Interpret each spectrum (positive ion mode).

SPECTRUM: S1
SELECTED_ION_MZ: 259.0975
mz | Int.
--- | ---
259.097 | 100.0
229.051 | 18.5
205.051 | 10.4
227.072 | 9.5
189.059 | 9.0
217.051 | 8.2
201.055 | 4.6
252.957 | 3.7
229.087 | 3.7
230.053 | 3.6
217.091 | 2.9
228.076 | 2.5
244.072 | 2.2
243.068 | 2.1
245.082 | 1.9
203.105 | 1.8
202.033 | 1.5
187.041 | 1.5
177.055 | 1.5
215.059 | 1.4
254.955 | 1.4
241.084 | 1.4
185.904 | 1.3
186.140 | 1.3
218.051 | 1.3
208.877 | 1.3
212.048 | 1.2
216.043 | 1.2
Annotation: Composition C15H15O4+; not identified further. A better scan would help confirm this. Eluted at 5.4 min.

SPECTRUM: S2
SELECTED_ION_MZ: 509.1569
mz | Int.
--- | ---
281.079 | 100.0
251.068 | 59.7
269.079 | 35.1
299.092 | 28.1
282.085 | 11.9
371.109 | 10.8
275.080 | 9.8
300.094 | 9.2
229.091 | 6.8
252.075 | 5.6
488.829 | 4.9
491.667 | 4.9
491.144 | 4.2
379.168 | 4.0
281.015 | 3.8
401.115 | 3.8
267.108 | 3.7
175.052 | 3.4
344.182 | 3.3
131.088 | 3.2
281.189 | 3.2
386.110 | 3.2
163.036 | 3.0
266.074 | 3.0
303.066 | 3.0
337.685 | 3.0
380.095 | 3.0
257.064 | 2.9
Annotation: Candidate ion formulas, none certain: C26H25N2O9+ (88% of fragment height); C23H29N2O9S+ (93% of fragment height). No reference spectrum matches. Eluted at 5.4 min.

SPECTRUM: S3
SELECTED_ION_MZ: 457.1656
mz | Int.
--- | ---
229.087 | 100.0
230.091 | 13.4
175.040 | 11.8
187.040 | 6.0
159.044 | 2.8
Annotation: Tentative composition C28H25O6+. Another ion of the same compound would help confirm this. Eluted at 5.4 min.
Annotated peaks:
m/z 229.087 C14H13O3+
m/z 187.040 C11H7O3+
m/z 175.040 C10H7O3+

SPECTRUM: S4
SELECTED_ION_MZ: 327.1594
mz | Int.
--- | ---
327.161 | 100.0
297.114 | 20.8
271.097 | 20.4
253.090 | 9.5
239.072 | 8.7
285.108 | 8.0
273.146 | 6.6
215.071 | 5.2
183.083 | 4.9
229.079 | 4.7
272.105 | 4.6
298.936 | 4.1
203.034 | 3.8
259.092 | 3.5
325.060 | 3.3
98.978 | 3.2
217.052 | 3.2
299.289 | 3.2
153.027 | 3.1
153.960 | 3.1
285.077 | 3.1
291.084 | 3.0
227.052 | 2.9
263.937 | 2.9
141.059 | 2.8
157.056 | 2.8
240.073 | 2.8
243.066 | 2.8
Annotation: Ion C20H23O4+, likely [M+H]+ of C20H22O4; structure open. Eluted at 5.5 min.

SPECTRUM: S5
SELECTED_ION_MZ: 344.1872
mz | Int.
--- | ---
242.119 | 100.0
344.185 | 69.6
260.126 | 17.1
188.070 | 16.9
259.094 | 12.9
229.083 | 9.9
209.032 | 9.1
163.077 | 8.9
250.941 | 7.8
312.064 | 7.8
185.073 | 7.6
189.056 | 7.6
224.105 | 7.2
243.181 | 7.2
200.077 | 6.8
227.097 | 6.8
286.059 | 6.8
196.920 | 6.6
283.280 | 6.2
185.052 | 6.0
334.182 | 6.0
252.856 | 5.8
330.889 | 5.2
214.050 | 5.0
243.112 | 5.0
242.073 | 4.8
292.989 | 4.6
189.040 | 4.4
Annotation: Tentative composition C20H26NO4+. Eluted at 5.5 min.
Annotated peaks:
m/z 344.185 precursor
m/z 260.126 C15H18NO3+ (loss of C5H8O)
m/z 259.094 C15H15O4+ (loss of C5H11N)
m/z 242.119 C15H16NO2+ (loss of C5H10O2)
m/z 214.050 C12H8NO3+ (loss of C8H18O)
m/z 188.070 C11H10NO2+ (loss of C9H16O2)

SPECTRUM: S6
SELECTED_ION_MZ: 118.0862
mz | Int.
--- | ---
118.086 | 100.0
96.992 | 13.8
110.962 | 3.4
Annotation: Composition C5H12NO2+; not identified further. Eluted at 5.6 min.

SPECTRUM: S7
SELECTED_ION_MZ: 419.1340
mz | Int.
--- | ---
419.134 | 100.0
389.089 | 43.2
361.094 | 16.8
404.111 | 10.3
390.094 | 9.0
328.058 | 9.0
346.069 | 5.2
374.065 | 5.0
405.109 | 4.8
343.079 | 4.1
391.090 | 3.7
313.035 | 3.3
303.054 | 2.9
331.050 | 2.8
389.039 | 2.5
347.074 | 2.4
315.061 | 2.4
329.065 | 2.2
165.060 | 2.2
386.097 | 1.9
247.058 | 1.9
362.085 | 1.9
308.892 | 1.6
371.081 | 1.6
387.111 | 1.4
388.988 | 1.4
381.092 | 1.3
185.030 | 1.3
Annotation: Tentatively 7-Hydroxy-3,3',4',5,6,8-hexamethoxyflavone, COc1ccc(-c2oc3c(OC)c(O)c(OC)c(OC)c3c(=O)c2OC)cc1OC or a related isomer (C21H22O9, [M+H]+). Likely class: Flavonoids. Eluted at 5.6 min.
Possible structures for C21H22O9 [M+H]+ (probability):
COc1ccc(-c2oc3c(OC)c(OC)c(OC)c(O)c3c(=O)c2OC)cc1OC (0.30)
Natsudaidain, COc1ccc(-c2oc3c(OC)c(OC)c(OC)c(OC)c3c(=O)c2O)cc1OC (0.07)
7-Hydroxy-3,3',4',5,6,8-hexamethoxyflavone, COc1ccc(-c2oc3c(OC)c(O)c(OC)c(OC)c3c(=O)c2OC)cc1OC (0.05)
Gardenin A, COc1cc(-c2cc(=O)c3c(O)c(OC)c(OC)c(OC)c3o2)cc(OC)c1OC (0.03)
not listed (0.55)
Annotated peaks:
m/z 419.134 precursor
m/z 389.089 C19H17O9+ (loss of C2H6)
m/z 361.094 C18H17O8+ (loss of C3H6O)
m/z 343.079 C18H15O7+ (loss of C3H8O2)
m/z 329.065 C17H13O7+ (loss of C4H10O2)
m/z 247.058 C13H11O5+ (loss of C8H12O4)

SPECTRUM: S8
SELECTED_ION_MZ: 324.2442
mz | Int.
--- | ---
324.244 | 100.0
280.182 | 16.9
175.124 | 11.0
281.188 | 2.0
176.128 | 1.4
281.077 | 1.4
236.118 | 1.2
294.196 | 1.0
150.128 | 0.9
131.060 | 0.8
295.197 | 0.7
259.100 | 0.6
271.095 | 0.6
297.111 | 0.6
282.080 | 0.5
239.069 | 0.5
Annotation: [M+H]+ of C21H29N3, probably 4-[4-(diethylamino)benzenecarboximidoyl]-N,N-diethylaniline, CCN(CC)c1ccc(C(=N)c2ccc(N(CC)CC)cc2)cc1. Likely class: Benzene and substituted derivatives. Eluted at 5.7 min.
Possible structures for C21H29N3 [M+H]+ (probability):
4-[4-(diethylamino)benzenecarboximidoyl]-N,N-diethylaniline, CCN(CC)c1ccc(C(=N)c2ccc(N(CC)CC)cc2)cc1 (0.70)
4-[[4-(diethylamino)phenyl]iminomethyl]-N,N-diethylaniline, CCN(CC)c1ccc(C=Nc2ccc(N(CC)CC)cc2)cc1 (0.03)
not listed (0.27)
Annotated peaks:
m/z 324.244 precursor
m/z 294.196 C19H24N3+ (loss of C2H6)
m/z 280.182 C18H22N3+ (loss of C3H8)
m/z 175.124 C11H15N2+ (loss of C10H15N)
m/z 150.128 C10H16N+ (loss of C11H14N2)
m/z 131.060 C8H7N2+ (loss of C13H23N)

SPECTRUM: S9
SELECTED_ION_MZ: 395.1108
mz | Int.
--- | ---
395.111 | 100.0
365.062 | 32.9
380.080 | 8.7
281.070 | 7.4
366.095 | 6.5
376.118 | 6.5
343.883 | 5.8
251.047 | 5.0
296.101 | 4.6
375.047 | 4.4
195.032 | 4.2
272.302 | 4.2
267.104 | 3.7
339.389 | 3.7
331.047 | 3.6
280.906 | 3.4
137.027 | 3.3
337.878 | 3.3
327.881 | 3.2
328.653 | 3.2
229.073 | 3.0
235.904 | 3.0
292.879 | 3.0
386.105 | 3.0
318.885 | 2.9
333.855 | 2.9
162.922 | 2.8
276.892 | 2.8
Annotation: Tentative composition C20H20NaO7+. Eluted at 5.7 min.

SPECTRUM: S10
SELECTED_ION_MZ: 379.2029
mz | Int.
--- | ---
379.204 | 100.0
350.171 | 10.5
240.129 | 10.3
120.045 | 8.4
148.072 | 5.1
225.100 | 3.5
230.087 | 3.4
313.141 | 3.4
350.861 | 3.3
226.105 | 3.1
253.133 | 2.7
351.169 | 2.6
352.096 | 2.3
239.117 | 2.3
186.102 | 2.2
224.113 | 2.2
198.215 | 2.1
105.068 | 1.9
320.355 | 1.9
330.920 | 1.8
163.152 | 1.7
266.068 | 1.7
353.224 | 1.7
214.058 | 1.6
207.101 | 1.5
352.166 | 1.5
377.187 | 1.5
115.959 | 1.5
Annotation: Tentative composition C23H27N2O3+. A better scan would help confirm this. Eluted at 5.7 min.

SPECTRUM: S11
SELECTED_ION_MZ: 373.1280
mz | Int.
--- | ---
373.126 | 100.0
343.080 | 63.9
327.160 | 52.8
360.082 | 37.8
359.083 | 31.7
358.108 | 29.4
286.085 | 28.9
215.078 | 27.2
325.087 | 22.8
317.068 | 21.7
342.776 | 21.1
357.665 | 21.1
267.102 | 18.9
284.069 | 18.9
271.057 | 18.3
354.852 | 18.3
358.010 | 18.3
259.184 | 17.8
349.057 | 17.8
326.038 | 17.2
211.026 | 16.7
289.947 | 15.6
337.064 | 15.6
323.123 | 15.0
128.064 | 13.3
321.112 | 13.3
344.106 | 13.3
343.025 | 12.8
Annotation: Composition C20H21O7+; not identified further. A better scan would help confirm this. Much of the strong signal is not assigned to this ion. Eluted at 5.7 min.

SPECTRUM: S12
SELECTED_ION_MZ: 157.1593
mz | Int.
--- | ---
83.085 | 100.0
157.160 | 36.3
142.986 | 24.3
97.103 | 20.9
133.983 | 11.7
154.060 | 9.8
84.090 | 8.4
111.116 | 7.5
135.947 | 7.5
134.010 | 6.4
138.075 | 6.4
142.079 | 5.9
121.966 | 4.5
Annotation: Tentatively Menthol(-), CC1CCC(C(C)C)C(O)C1 or a related isomer (C10H20O, [M+H]+). A better scan would help confirm this. Eluted at 5.7 min.
Possible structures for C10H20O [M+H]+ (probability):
Menthol(-), CC1CCC(C(C)C)C(O)C1 (0.39)
Carvomenthol, CC(C)C1CCC(C)C(O)C1 (0.15)
3-[(3R)-3-methylcyclopentyl]butan-2-ol, CC1CCC(C(C)C(C)O)C1 (0.03)
not listed (0.43)
Annotated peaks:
m/z 157.160 precursor
m/z 111.116 C8H15+ (loss of C2H6O)
m/z 97.103 C7H13+ (loss of C3H8O)
m/z 83.085 C6H11+ (loss of C4H10O)

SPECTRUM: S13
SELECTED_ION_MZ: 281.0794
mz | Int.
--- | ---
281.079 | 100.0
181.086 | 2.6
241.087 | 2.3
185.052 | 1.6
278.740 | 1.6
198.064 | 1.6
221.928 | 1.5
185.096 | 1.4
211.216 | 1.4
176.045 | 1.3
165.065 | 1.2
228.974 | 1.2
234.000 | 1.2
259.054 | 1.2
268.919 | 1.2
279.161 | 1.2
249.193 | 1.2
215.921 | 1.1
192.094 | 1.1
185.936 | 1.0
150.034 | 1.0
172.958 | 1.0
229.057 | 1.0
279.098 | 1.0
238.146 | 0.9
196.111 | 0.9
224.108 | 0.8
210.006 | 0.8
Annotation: Tentative composition C15H14NaO4+. A better scan would help confirm this. Eluted at 5.8 min.

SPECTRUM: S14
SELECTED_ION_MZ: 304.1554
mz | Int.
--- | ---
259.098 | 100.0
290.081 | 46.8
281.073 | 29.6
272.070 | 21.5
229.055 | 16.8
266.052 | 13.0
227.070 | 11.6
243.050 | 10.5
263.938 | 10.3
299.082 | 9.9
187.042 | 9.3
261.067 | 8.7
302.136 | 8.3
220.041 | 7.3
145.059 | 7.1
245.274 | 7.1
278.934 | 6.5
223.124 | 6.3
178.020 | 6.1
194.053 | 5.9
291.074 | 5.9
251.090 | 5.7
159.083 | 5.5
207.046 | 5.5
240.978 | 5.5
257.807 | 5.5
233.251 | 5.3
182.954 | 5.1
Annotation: Tentative composition C17H22NO4+. A better scan would help confirm this. Much of the strong signal is not assigned to this ion. Eluted at 5.8 min.

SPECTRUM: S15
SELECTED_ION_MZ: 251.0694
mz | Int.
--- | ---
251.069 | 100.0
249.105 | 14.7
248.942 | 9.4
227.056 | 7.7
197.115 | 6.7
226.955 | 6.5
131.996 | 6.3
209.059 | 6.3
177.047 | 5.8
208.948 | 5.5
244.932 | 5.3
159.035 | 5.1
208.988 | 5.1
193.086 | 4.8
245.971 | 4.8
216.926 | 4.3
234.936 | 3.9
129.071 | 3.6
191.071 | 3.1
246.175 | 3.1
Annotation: Tentative composition C14H12NaO3+. Another ion of the same compound would help confirm this. Eluted at 5.8 min.

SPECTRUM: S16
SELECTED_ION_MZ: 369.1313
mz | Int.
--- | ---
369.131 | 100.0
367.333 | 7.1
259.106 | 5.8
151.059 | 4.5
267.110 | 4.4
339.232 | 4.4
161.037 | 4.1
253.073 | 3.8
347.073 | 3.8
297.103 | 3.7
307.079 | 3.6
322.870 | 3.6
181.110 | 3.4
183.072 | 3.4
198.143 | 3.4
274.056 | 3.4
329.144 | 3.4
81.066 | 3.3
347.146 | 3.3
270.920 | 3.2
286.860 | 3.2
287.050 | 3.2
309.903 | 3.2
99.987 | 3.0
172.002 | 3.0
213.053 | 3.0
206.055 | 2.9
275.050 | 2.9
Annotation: Tentative composition C19H22NaO6+. A better scan would help confirm this. Eluted at 5.9 min.

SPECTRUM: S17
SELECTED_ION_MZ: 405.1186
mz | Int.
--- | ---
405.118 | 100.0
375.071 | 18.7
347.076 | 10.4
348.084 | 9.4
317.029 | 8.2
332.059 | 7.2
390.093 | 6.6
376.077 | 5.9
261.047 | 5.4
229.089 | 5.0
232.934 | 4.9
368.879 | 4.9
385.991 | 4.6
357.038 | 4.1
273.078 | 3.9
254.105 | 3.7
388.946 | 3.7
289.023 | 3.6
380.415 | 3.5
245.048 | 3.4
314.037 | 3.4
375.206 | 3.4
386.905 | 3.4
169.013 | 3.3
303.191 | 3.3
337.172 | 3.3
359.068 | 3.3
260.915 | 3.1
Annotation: Ion C20H21O9+, likely [M+H]+ of C20H20O9; structure open. Eluted at 6.0 min.

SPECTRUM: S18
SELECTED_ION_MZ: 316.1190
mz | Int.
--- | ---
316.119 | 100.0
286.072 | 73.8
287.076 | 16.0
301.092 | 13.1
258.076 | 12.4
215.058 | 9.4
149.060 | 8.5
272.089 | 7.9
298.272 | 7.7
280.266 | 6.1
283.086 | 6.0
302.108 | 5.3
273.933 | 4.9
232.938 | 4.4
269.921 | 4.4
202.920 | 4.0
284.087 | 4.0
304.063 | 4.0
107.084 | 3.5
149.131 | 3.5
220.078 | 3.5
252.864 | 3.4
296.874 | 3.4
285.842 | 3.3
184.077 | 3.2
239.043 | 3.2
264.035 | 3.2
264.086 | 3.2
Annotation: Tentative composition C17H18NO5+. Eluted at 6.0 min.
Possible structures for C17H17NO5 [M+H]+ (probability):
citpressine II, COc1cc(O)c2c(=O)c3ccc(OC)c(OC)c3n(C)c2c1 (0.17)
Normelicopicine, COc1c(OC)c(OC)c2c(c1O)c(=O)c1ccccc1n2C (0.05)
not listed (0.78)
Annotated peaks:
m/z 316.119 precursor
m/z 286.072 C15H12NO5+ (loss of C2H6)
m/z 272.089 C15H14NO4+ (loss of C2H4O)
m/z 264.086 C13H14NO5+ (loss of C4H4)
m/z 258.076 C14H12NO4+ (loss of C3H6O)
m/z 184.077 C12H10NO+ (loss of C5H8O4)
m/z 149.060 C9H9O2+ (loss of C8H9NO3)
m/z 107.084 C8H11+

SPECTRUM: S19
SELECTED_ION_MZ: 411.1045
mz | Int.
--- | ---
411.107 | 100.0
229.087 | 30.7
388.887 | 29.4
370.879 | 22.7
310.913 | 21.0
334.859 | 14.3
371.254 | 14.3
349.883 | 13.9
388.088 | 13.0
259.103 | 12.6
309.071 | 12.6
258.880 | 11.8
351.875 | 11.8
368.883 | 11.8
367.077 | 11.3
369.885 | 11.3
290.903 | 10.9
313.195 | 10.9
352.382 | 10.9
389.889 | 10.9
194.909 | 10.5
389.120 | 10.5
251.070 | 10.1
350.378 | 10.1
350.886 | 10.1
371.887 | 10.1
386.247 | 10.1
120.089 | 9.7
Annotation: Tentative composition C20H20NaO8+. A better scan would help confirm this. Much of the strong signal is not assigned to this ion. Eluted at 6.0 min.

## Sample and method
Organism: Citrus sinensis
Instrument: maXis 4G
Preparation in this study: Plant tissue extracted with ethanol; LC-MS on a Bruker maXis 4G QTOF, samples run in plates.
Strain: Hamlin
Genotype: rootstock: Swingle
Health: Survivor
Material: Budwood
Hlb disease rating: 1.5
Dataset: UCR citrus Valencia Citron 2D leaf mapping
